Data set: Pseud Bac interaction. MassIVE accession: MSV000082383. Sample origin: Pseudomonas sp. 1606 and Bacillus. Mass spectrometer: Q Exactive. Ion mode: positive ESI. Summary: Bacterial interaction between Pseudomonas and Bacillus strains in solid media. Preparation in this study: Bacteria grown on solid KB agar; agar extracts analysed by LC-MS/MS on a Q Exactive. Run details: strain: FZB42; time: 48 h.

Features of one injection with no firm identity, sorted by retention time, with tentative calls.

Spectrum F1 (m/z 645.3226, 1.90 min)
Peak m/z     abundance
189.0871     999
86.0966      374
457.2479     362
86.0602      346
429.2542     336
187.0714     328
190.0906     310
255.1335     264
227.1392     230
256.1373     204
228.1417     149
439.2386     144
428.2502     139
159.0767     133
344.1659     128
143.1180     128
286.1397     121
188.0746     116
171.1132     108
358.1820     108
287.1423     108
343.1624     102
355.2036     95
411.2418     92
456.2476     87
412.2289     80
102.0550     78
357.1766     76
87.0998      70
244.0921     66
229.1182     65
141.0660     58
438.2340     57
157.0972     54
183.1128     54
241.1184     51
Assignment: Small ions: 171.1132 C8H15N2O2+, 159.0767 C6H11N2O3+, 157.0972 C7H13N2O2+, 143.1180 C7H15N2O+, 141.0660 C6H9N2O2+, 102.0550 C4H8NO2+, 86.0966 C5H12N+, 86.0602 C4H8NO+. Possible markers: 86.0966 (leucine or isoleucine immonium).

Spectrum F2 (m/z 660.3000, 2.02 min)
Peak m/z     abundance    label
660.2968     999          precursor
589.2598     313          C27H37N6O9+ (C3H5NO lost)
492.2046     124          C17H30N7O10+ (C13H12 lost)
446.2013     50           C20H32NO10+
308.1215     45
379.1593     39           C16H27O10+
211.0690     16
421.2056     14
435.1864     12
474.1969     10
304.1266     9
86.0602      9
276.1315     9
417.1754     8
588.2733     7
Assignment: Best ion formula, uncertain: C30H42N7O10+. Another ion of the same compound would help confirm this. Estimated probability 0.73.

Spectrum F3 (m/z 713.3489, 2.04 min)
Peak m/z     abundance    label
713.3474     999          precursor
127.0866     854          C6H11N2O+
155.0815     644          C7H11N2O2+
86.0602      472          C4H8NO+
86.0964      376          C5H12N+
199.1082     302          C9H15N2O3+
227.1040     282          C11H11N6+
171.0770     273          C7H11N2O3+
415.2198     256
284.1253     223          C13H14N7O+
189.0874     222
527.2842     182
224.1035     109          C10H14N3O3+
141.1030     100          C7H13N2O+
187.0715     92           C7H11N2O4+
268.1306     90           C13H14N7+
507.2208     87           C22H31N6O8+
472.2424     82
359.1929     77
525.2314     77
399.2262     71           C19H27N8O2+
341.1446     65
695.3214     65
132.1031     65
582.2501     63           C24H36N7O10+ (C6H13NO2 lost)
357.2159     62
143.1186     59           C7H15N2O+
531.7800     58
281.1279     56           C17H17N2O2+
302.1735     55
298.8831     53
378.2804     52
115.0867     49           C5H11N2O+
349.7045     48
84.0452      42           C4H6NO+
102.0547     42           C4H8NO2+
Assignment: Likely formula C30H48N8O12 ([M+H]+, ion C30H49N8O12+). Estimated probability 0.75.

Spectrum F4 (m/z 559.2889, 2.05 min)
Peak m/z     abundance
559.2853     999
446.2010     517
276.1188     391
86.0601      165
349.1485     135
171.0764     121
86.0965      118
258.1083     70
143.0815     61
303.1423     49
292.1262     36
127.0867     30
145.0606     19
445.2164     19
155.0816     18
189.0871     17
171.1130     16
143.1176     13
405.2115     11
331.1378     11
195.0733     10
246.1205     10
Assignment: Small ions: 171.0764 C7H11N2O3+, 143.0815 C6H11N2O2+, 127.0867 C6H11N2O+, 86.0965 C5H12N+, 86.0601 C4H8NO+. Possible markers: 86.0965 (leucine or isoleucine immonium).

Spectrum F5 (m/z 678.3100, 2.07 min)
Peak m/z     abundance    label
171.0765     999          C7H11N2O3+
678.3096     934          precursor
86.0602      920          C4H8NO+
120.0808     751          C8H10N+
242.1132     670          C10H16N3O4+
357.1404     379          C14H21N4O7+
261.1235     301          C14H17N2O3+
361.1874     267          C18H25N4O4+
531.2432     262
143.0816     252          C6H11N2O2+
318.1463     244          C17H16N7+
233.1283     230          C13H17N2O2+
389.1828     210          C19H25N4O5+
504.2126     204          C28H30N3O6+ (C2H14N4O5 lost)
226.1203     135          C12H18O4+•
214.1195     133          C9H16N3O3+
290.1365     131          C12H16N7O2+
173.0562     102
539.2523     101
513.2326     92           C25H37O11+ (C5H7N7 lost)
660.2976     63           C30H42N7O10+ (H2O lost)
118.0862     60           C5H12NO2+
175.1082     59           C7H15N2O3+
145.0610     56           C5H9N2O3+
414.1660     53           C21H24N3O6+
114.0554     49           C5H8NO2+
272.1244     48           C11H18N3O5+
129.0659     47           C5H9N2O2+
86.0968      46           C5H12N+
476.2238     42
129.1022     42           C6H13N2O+
561.2313     40           C25H33N6O9+ (C5H11NO2 lost)
311.1360     40
407.1896     39
127.0505     35
297.1542     33
Assignment: Likely formula C30H43N7O11 ([M+H]+, ion C30H44N7O11+). Class: Polypeptides. Estimated probability 0.89.

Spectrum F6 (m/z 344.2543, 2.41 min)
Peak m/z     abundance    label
185.1650     999          C10H21N2O+ (C7H13NO3 lost)
86.0965      887          C5H12N+
213.1596     382          C11H21N2O2+ (C6H13NO2 lost)
245.1867     112          C12H25N2O3+ (C5H9NO lost)
231.1704     30
132.1016     23
Assignment: Tentatively Val-Leu-Ile, CCC(C)C(NC(=O)C(CC(C)C)NC(=O)C(N)C(C)C)C(=O)O or a related isomer (C17H33N3O4, [M+H]+). Estimated probability 0.51.

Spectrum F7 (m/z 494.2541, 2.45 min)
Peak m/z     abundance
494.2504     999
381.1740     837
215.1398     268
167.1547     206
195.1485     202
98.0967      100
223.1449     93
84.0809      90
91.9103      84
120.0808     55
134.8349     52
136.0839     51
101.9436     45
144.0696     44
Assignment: Small ions: 167.1547 C10H19N2+, 120.0808 C8H10N+, 98.0967 C6H12N+, 84.0809 C5H10N+.

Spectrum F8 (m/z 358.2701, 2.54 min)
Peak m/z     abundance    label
86.0965      999          C5H12N+
199.1804     566          C11H23N2O+ (C7H13NO3 lost)
227.1754     201          C12H23N2O2+ (C6H13NO2 lost)
245.1857     64           C12H25N2O3+ (C6H11NO lost)
Assignment: Likely formula C18H35N3O4 ([M+H]+, ion C18H36N3O4+). Estimated probability 0.99.
Chance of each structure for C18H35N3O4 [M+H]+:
Leu-leu-leu, CC(C)CC(N)C(=O)NC(CC(C)C)C(=O)NC(CC(C)C)C(=O)O, p=0.15
Ile-Ile-Ile, CCC(C)C(N)C(=O)NC(C(=O)NC(C(=O)O)C(C)CC)C(C)CC, p=0.04
something else, p=0.81

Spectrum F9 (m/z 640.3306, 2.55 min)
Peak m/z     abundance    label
359.1927     999          C15H27N4O6+
171.0765     946          C7H11N2O3+
86.0601      581          C4H8NO+
86.0965      562          C5H12N+
452.2127     488          C20H30N5O7+ (C8H16N2O3 lost)
143.0817     351          C6H11N2O2+
284.1613     287
256.1651     193          C12H22N3O3+
424.2184     191
189.1233     191          C8H17N2O3+
282.1451     71           C13H20N3O4+
395.1908     65           C17H31O10+
171.1117     56
143.1180     49           C7H15N2O+
189.1392     47           C12H17N2+
Assignment: Likely formula C28H45N7O10 ([M+H]+, ion C28H46N7O10+). Estimated probability 0.79.

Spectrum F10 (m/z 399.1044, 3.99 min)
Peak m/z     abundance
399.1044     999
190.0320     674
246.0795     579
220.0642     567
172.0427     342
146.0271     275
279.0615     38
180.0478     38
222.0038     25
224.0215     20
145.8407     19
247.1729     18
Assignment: Formula candidates: C17H23N2O5S2+ (score 0.38, explains 91%).

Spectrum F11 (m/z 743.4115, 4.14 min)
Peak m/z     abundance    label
182.1175     999          C10H16NO2+
251.1436     675          C18H19O+
432.2532     397          C28H34NO3+
145.1011     286          C11H13+
136.1122     273          C9H14N+
223.1475     262          C17H19+
119.0855     232          C9H11+
209.1326     208          C16H17+
133.1010     205          C10H13+
143.0856     197          C11H11+
234.1120     187          C13H16NO3+
563.3487     174          C34H47N2O5+ (C6H12O6 lost)
260.1268     164
131.0853     162          C10H11+
155.0858     140          C12H11+
122.0604     96           C7H8NO+
164.1068     94           C10H14NO+
181.1016     90           C14H13+
268.1694     86           C18H22NO+
82.0652      86           C5H8N+
266.1540     80           C18H20NO+
91.0543      80           C7H7+
129.0694     79           C10H9+
105.0699     74           C8H9+
233.1331     73           C18H17+
94.0652      72           C6H8N+
157.1011     71           C12H13+
174.0917     70           C11H12NO+
207.1170     67           C16H15+
183.1175     66           C14H15+
171.1172     63           C13H15+
382.2379     61           C24H32NO3+
195.1168     59           C15H15+
269.1554     55
176.1069     54           C11H14NO+
449.2782     52
Assignment: Best ion formula, uncertain: C40H59N2O11+. Estimated probability 0.59.

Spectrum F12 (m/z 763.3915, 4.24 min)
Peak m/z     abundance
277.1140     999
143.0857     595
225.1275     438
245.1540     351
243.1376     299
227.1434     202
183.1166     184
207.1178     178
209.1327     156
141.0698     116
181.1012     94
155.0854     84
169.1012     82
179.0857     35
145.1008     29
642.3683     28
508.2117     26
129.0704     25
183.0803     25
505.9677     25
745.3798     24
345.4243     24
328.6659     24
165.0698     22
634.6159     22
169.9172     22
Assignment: Small ions: 169.1012 C13H13+, 155.0854 C12H11+, 143.0857 C11H11+, 141.0698 C11H9+.

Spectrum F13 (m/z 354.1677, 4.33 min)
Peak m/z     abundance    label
354.1675     999          precursor
128.0318     271          C3H7NNaO3+
336.1555     126
152.9218     34
76.0087      26
Assignment: Best ion formula, uncertain: C19H25NNaO4+. Estimated probability 0.62.

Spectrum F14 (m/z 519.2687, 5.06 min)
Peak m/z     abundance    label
195.0029     999          C3H9NaO6P+
325.2730     323          C20H37O3+ (C3H8NaO6P lost)
519.2679     115          precursor
83.0856      49           C6H11+
95.0856      49           C7H11+
Assignment: Likely formula C23H45O9P ([M+Na]+, ion C23H45NaO9P+). Estimated probability 0.96.

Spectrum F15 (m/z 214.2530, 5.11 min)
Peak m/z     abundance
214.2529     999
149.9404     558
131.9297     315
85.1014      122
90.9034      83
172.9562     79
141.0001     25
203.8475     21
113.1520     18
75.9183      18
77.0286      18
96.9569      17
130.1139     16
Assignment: Best ion formula, uncertain: C14H32N+.

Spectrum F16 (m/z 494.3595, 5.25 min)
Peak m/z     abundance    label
86.0965      999          C5H12N+
264.2324     446          C17H30NO+
466.3643     262          C26H48N3O4+ (CO lost)
154.1590     234          C10H20N+
203.1395     218          C9H19N2O3+
353.2756     142
158.1174     142          C8H16NO2+
310.2373     138          C18H32NO3+ (C9H16N2O2 lost)
282.2416     136
225.1964     128          C13H25N2O+
292.2255     124
112.1120     109          C7H14N+
271.2021     109          C14H27N2O3+
179.1435     89           C12H19O+
95.0856      81           C7H11+
253.1922     67
161.1320     62           C12H17+
81.0699      39
196.1702     38
377.3162     36
494.3640     33           precursor
95.0494      26
381.2727     22
119.0858     22
Assignment: Likely formula C27H47N3O5 ([M+H]+, ion C27H48N3O5+). Estimated probability 0.81.
